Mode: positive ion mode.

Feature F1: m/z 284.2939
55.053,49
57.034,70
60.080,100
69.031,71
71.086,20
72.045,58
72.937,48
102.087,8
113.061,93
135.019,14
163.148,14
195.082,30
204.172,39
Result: The ion is C18H38NO+. Much of the strong signal is not assigned to this ion. Observed at 458 s.

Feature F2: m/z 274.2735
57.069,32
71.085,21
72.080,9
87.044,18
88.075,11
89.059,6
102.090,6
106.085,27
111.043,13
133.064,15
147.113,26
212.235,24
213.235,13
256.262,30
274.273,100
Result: Tentatively Lauryldiethanolamine, CCCCCCCCCCCCN(CCO)CCO or a related isomer (C16H35NO2, [M+H]+). Observed at 458 s.

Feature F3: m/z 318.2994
71.085,19 C5H11+
88.075,34 C4H10NO+
109.099,10
114.073,6
122.057,5
142.938,5
151.110,9
158.094,16
215.131,9
254.198,7
256.265,70 C16H34NO+ loss of C2H6O2
270.243,4 C16H32NO2+ loss of C2H8O
273.220,8
300.198,3
301.216,3
318.299,100 C18H40NO3+ precursor
Result: Ion formula probably C18H40NO3+. Observed at 459 s.

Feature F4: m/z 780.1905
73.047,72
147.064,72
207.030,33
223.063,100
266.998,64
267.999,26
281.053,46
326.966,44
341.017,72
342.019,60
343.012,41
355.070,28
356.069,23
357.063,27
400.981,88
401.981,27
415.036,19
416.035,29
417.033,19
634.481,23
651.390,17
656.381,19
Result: No formula scored well. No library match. Observed at 459 s.

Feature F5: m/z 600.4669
55.018,27 C3H3O+
55.053,27
57.069,30 C4H9+
71.085,50 C5H11+
73.066,10
87.043,42 C4H7O2+
89.060,100 C4H9O2+
90.063,27
113.058,17
124.112,12
133.087,9 C6H13O3+
171.115,10
171.135,13
177.110,37
178.997,11
205.132,15
207.102,12 C12H15O3+
237.191,10
275.202,17 C18H27O2+
283.244,15
300.289,9 C18H38NO2+
519.212,10
Result: Tentatively Polidocanol, CCCCCCCCCCCCOCCOCCOCCOCCOCCOCCOCCOCCOCCO or a related isomer (C30H62O10, [M+NH4]+). Likely class: Organooxygen compounds. Observed at 459 s.
Structure candidates for C30H62O10 [M+NH4]+, most likely first: 62% Polidocanol, CCCCCCCCCCCCOCCOCCOCCOCCOCCOCCOCCOCCOCCO | 4% CCCCCCCOCCOCCOCCOCCOCCOCCOCCOCCOCCOCCCCC | 3% CCCCCCCCOCCOCCOCCOCCOCCOCCOCCOCCOCCOCCCC | 3% CCCCCCCCCCCCC(O)COCCOCCOCCOCCOCCOCCOCCOCCO | 28% something else

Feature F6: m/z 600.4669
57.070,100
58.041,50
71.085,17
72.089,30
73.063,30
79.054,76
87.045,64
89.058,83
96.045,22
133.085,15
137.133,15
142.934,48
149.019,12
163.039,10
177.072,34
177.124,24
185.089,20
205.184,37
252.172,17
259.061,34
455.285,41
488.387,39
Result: The ion is C30H66NO10+. Observed at 459 s.

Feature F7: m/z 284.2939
51.939,9
57.035,40
57.069,32 C4H9+
58.065,52 C3H8N+
60.080,64 C3H10N+
67.054,61 C5H7+
67.070,10
72.043,100
77.038,19
117.072,19
128.061,28
Result: The ion is C18H38NO+. Observed at 462 s.

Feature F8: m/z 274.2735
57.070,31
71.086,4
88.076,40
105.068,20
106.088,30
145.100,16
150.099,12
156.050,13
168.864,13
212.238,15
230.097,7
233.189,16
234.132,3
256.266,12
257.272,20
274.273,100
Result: Tentatively Lauryldiethanolamine, CCCCCCCCCCCCN(CCO)CCO or a related isomer (C16H35NO2, [M+H]+). Observed at 462 s.

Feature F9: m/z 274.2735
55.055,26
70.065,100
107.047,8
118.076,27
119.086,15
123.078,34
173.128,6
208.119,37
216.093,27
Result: Ion formula probably C16H36NO2+. Observed at 462 s.

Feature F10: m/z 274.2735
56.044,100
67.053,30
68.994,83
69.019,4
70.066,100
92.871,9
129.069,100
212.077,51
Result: Ion formula probably C16H36NO2+. Much of the strong signal is not assigned to this ion. Observed at 462 s.

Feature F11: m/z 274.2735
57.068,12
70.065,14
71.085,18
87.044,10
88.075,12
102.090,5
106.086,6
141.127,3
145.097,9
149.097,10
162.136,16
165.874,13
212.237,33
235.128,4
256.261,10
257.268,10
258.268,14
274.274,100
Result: Tentatively Lauryldiethanolamine, CCCCCCCCCCCCN(CCO)CCO or a related isomer (C16H35NO2, [M+H]+). Observed at 465 s.

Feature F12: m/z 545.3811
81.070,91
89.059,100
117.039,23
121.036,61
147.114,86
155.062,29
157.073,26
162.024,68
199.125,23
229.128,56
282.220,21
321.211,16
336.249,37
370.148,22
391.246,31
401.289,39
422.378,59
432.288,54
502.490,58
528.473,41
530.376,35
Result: Low-mass fragments fit 89.059 C4H9O2+, 81.070 C6H9+. No formula scored well. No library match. Observed at 466 s.

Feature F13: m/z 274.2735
57.069,6 C4H9+
59.050,4 C3H7O+
70.066,3
85.100,4 C6H13+
88.076,10 C4H10NO+
89.079,3
106.082,1
149.093,2
151.074,6
158.928,2
212.236,16 C14H30N+ loss of C2H6O2
213.152,4
230.246,5
231.137,4
256.261,6
274.274,100 C16H36NO2+ precursor
Result: Tentatively Lauryldiethanolamine, CCCCCCCCCCCCN(CCO)CCO or a related isomer (C16H35NO2, [M+H]+). Observed at 471 s.
Structure candidates, most likely first: 44% Lauryldiethanolamine, CCCCCCCCCCCCN(CCO)CCO as [M+H]+ | 8% Palmitic acid, CCCCCCCCCCCCCCCC(=O)O as [M+NH4]+ | 48% something else

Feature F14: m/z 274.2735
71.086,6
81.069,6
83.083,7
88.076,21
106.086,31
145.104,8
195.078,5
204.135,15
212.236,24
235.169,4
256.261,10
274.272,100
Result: Candidate ion formulas, none certain: C16H36NO2+ (54% of fragment height). The first would be C16H35NO2 as [M+H]+. Assuming C16H36NO2+: peaks explained: 212.236 C14H30N+, 106.086 C4H12NO2+, 88.076 C4H10NO+, 81.069 C6H9+, 71.086 C5H11+. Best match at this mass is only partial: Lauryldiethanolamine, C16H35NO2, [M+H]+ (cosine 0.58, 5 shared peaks). Observed at 472 s.

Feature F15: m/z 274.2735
55.054,28 C4H7+
57.069,13 C4H9+
68.943,13
70.066,100 C4H8N+
71.085,24 C5H11+
81.069,15
95.083,15
98.096,11 C6H12N+
100.077,15
105.068,20
145.047,16
199.072,19
232.205,19
Result: The ion is C16H36NO2+. Likely class: Fatty Acyls. Observed at 472 s.
Structure candidates for C16H32O2 [M+NH4]+, most likely first: 30% Ethyl myristate, CCCCCCCCCCCCCC(=O)OCC | 9% Butyl laurate, CCCCCCCCCCCC(=O)OCCCC | 8% Octyl octanoate, CCCCCCCCOC(=O)CCCCCCC | 6% 5-methylhexyl nonanoate, CCCCCCCCC(=O)OCCCCC(C)C | 47% something else

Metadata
MS platform: 6545 Q-TOF LC/MS
Study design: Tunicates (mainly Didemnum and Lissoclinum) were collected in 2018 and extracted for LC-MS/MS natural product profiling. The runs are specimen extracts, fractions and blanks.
Run type: blank
Method: Agilent 6545 Q-TOF LC/MS
Data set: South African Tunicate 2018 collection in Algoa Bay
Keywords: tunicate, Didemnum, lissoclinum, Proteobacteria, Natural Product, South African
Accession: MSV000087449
